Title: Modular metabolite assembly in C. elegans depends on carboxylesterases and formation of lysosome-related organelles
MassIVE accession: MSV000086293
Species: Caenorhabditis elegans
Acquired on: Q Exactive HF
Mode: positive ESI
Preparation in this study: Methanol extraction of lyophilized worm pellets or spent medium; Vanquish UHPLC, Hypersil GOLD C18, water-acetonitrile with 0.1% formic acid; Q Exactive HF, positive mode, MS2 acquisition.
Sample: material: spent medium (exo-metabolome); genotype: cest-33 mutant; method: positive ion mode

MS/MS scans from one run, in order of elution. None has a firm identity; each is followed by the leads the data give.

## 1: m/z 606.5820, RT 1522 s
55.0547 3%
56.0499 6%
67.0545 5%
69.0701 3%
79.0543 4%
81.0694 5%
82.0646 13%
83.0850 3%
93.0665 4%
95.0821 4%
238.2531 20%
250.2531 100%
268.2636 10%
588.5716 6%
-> Ion formula C39H76NO3+; adduct and structure open.

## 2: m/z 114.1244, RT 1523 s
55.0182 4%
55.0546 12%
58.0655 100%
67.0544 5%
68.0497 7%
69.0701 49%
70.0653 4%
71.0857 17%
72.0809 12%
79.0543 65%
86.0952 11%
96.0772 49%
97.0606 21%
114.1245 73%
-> No confident match or formula.

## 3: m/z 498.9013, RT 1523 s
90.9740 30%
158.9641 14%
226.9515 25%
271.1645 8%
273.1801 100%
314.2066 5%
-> Likely salt cluster ion: C7H3O10F6Na6+. This scan alone may not settle the call. Estimated probability 0.94.
